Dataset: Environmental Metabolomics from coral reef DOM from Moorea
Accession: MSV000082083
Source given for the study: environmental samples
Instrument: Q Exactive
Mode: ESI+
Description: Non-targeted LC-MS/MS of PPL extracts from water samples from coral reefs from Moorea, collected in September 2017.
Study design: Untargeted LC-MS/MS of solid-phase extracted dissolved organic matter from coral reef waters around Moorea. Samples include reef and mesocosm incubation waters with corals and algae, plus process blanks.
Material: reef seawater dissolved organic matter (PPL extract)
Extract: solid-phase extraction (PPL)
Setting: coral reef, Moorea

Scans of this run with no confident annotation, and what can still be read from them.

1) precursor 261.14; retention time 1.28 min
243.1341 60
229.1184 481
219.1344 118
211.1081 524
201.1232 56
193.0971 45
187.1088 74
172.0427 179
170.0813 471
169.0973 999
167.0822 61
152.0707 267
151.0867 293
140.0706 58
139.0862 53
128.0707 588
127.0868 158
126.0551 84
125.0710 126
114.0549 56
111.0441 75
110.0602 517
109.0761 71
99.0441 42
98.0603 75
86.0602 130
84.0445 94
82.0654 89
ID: Fragments with one fitting formula: 169.0973 C8H13N2O2+, 128.0707 C6H10NO2+, 127.0868 C6H11N2O+, 126.0551 C6H8NO2+, 125.0710 C6H9N2O+, 110.0602 C6H8NO+, 109.0761 C6H9N2+, 98.0603 C5H8NO+, 86.0602 C4H8NO+, 84.0445 C4H6NO+, 82.0654 C5H8N+.

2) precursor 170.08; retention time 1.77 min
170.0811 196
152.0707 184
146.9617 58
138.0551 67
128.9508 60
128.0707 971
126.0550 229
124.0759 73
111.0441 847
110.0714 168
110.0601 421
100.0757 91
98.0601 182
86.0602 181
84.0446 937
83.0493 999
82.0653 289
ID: Fragments with one fitting formula: 152.0707 C8H10NO2+, 138.0551 C7H8NO2+, 128.0707 C6H10NO2+, 126.0550 C6H8NO2+, 124.0759 C7H10NO+, 111.0441 C6H7O2+, 110.0714 C5H8N3+, 110.0601 C6H8NO+, 100.0757 C5H10NO+, 98.0601 C5H8NO+, 86.0602 C4H8NO+, 84.0446 C4H6NO+, 83.0493 C5H7O+, 82.0653 C5H8N+. Commonly read as 110.0714 (histidine immonium), 84.0446 (glutamate or glutamine fragment), though other structures fit.

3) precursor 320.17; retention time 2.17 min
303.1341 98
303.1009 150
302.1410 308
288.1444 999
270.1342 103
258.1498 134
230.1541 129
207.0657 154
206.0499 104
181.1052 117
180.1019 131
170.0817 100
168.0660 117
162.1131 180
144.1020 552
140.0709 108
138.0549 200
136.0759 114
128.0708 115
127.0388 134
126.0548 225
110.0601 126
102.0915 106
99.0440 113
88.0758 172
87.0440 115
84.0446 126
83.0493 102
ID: Fragments with one fitting formula: 170.0817 C8H12NO3+, 162.1131 C7H16NO3+, 144.1020 C7H14NO2+, 140.0709 C7H10NO2+, 136.0759 C8H10NO+, 128.0708 C6H10NO2+, 127.0388 C6H7O3+, 126.0548 C6H8NO2+, 110.0601 C6H8NO+, 102.0915 C5H12NO+, 99.0440 C5H7O2+, 88.0758 C4H10NO+, 87.0440 C4H7O2+, 84.0446 C4H6NO+, 83.0493 C5H7O+.

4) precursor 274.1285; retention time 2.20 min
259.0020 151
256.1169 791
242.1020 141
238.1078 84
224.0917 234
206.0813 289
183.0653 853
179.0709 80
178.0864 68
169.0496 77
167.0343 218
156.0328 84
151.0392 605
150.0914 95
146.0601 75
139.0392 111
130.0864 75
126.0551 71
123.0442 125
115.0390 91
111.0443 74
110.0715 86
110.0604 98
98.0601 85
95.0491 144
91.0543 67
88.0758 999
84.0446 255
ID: Fragments with one fitting formula: 169.0496 C8H9O4+, 150.0914 C9H12NO+, 139.0392 C7H7O3+, 130.0864 C6H12NO2+, 126.0551 C6H8NO2+, 123.0442 C7H7O2+, 115.0390 C5H7O3+, 111.0443 C6H7O2+, 110.0715 C5H8N3+, 110.0604 C6H8NO+, 98.0601 C5H8NO+, 95.0491 C6H7O+, 91.0543 C7H7+, 88.0758 C4H10NO+, 84.0446 C4H6NO+. Commonly read as 84.0446 (glutamate or glutamine fragment), though other structures fit.

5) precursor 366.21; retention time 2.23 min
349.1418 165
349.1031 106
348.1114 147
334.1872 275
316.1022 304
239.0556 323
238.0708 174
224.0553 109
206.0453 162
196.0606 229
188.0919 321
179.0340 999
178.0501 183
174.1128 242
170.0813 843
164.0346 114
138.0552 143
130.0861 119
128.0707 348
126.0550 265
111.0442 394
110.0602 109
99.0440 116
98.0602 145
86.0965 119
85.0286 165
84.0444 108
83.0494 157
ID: Fragments with one fitting formula: 174.1128 C8H16NO3+, 170.0813 C8H12NO3+, 138.0552 C7H8NO2+, 130.0861 C6H12NO2+, 128.0707 C6H10NO2+, 126.0550 C6H8NO2+, 111.0442 C6H7O2+, 110.0602 C6H8NO+, 99.0440 C5H7O2+, 98.0602 C5H8NO+, 86.0965 C5H12N+, 85.0286 C4H5O2+, 84.0444 C4H6NO+, 83.0494 C5H7O+.

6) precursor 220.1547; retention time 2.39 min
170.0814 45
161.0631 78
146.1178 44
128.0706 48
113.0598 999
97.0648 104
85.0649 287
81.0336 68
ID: Fragments with one fitting formula: 85.0649 C5H9O+.

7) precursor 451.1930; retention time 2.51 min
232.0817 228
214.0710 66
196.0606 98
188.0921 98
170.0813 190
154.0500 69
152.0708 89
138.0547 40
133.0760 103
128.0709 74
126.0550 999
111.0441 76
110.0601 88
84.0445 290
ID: Fragments with one fitting formula: 170.0813 C8H12NO3+, 154.0500 C7H8NO3+, 152.0708 C8H10NO2+, 133.0760 C8H9N2+, 128.0709 C6H10NO2+, 126.0550 C6H8NO2+, 111.0441 C6H7O2+, 110.0601 C6H8NO+, 84.0445 C4H6NO+. Commonly read as 84.0445 (glutamate or glutamine fragment), though other structures fit.

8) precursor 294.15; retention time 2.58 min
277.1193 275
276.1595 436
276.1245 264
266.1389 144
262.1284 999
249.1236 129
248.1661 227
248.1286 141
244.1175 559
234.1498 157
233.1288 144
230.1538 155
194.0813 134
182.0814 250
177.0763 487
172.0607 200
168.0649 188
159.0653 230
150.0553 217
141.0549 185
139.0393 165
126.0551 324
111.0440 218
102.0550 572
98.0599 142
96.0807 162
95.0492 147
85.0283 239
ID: Fragments with one fitting formula: 159.0653 C7H11O4+, 111.0440 C6H7O2+, 102.0550 C4H8NO2+, 98.0599 C5H8NO+, 96.0807 C6H10N+, 95.0492 C6H7O+, 85.0283 C4H5O2+.

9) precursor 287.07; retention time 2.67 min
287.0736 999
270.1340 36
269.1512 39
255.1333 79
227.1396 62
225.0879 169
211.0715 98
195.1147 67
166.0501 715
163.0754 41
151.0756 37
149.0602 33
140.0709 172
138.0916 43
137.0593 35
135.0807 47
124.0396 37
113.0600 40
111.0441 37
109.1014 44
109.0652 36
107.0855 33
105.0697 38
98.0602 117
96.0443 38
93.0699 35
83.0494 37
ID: Fragments with one fitting formula: 151.0756 C9H11O2+, 140.0709 C7H10NO2+, 138.0916 C8H12NO+, 135.0807 C9H11O+, 124.0396 C6H6NO2+, 113.0600 C6H9O2+, 111.0441 C6H7O2+, 109.1014 C8H13+, 109.0652 C7H9O+, 105.0697 C8H9+, 98.0602 C5H8NO+, 96.0443 C5H6NO+, 83.0494 C5H7O+.

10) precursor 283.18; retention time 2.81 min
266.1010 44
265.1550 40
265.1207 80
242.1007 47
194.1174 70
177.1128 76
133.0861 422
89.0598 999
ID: Fragments with one fitting formula: 133.0861 C6H13O3+, 89.0598 C4H9O2+. Commonly read as 133.0861 (polyethylene glycol unit), 89.0598 (polyethylene glycol unit), though other structures fit.

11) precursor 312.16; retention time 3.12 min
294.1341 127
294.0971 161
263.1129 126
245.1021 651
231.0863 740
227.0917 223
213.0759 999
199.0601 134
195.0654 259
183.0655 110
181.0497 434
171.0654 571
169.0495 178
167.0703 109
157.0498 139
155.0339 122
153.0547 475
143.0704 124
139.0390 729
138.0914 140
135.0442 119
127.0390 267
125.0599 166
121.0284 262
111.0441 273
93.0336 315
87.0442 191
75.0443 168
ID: Fragments with one fitting formula: 153.0547 C8H9O3+, 139.0390 C7H7O3+, 138.0914 C8H12NO+, 127.0390 C6H7O3+, 125.0599 C7H9O2+, 111.0441 C6H7O2+, 93.0336 C6H5O+, 87.0442 C4H7O2+, 75.0443 C3H7O2+.

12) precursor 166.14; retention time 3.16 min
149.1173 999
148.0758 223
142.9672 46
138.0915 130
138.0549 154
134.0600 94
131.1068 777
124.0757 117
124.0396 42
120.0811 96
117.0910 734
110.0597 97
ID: Unassigned.

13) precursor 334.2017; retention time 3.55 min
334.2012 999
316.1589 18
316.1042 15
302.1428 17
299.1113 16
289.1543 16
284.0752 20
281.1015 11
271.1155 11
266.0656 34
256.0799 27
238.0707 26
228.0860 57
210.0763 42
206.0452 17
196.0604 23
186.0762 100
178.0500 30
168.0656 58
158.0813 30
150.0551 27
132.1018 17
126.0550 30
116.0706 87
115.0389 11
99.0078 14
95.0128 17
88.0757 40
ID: Fragments with one fitting formula: 168.0656 C8H10NO3+, 158.0813 C7H12NO3+, 132.1018 C6H14NO2+, 126.0550 C6H8NO2+, 116.0706 C5H10NO2+, 115.0389 C5H7O3+, 99.0078 C4H3O3+, 95.0128 C5H3O2+, 88.0757 C4H10NO+.

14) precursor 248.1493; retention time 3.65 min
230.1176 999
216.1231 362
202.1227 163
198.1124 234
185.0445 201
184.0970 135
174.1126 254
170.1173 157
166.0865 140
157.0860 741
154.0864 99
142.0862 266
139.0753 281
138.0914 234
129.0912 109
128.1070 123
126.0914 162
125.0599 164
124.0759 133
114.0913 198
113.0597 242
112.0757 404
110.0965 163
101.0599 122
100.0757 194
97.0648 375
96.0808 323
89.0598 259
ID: Fragments with one fitting formula: 174.1126 C8H16NO3+, 170.1173 C9H16NO2+, 157.0860 C8H13O3+, 142.0862 C7H12NO2+, 129.0912 C7H13O2+, 128.1070 C7H14NO+, 126.0914 C7H12NO+, 114.0913 C6H12NO+, 113.0597 C6H9O2+, 112.0757 C6H10NO+, 110.0965 C7H12N+, 101.0599 C5H9O2+, 100.0757 C5H10NO+, 97.0648 C6H9O+, 96.0808 C6H10N+, 89.0598 C4H9O2+. Commonly read as 89.0598 (polyethylene glycol unit), though other structures fit.

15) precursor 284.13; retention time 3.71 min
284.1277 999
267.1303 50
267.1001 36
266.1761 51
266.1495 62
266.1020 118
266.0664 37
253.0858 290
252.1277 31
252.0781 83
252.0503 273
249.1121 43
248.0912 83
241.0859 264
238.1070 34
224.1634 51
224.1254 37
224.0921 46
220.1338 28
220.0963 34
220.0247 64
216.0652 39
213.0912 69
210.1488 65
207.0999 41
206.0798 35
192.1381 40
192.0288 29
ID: No annotation.

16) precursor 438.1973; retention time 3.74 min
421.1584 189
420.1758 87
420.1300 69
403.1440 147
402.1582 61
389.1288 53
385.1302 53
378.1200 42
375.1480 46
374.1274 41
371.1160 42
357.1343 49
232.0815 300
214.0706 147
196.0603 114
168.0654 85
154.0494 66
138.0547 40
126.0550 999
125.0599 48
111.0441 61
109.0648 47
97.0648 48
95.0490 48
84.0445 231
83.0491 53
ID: Fragments with one fitting formula: 168.0654 C8H10NO3+, 126.0550 C6H8NO2+, 111.0441 C6H7O2+, 84.0445 C4H6NO+, 83.0491 C5H7O+. Commonly read as 84.0445 (glutamate or glutamine fragment), though other structures fit.

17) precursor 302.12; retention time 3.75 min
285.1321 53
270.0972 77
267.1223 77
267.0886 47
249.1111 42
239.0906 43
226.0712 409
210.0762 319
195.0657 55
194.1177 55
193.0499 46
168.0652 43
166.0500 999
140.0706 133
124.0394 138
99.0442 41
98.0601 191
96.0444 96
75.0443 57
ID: Fragments with one fitting formula: 140.0706 C7H10NO2+, 124.0394 C6H6NO2+, 98.0601 C5H8NO+, 96.0444 C5H6NO+, 75.0443 C3H7O2+.

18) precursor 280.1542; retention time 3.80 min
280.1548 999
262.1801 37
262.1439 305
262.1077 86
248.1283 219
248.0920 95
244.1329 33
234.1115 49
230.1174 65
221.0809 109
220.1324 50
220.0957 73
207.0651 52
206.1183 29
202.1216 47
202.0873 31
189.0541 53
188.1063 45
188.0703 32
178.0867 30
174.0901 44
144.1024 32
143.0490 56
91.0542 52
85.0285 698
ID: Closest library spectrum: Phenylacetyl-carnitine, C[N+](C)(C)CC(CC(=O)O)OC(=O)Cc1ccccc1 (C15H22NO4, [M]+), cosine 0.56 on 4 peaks; too weak to name it. Fragments with one fitting formula: 91.0542 C7H7+, 85.0285 C4H5O2+.

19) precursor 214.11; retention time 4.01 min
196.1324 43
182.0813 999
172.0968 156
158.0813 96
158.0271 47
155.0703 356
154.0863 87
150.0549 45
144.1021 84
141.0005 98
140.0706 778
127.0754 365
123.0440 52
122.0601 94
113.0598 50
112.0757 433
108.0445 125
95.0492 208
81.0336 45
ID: No confident match or formula.
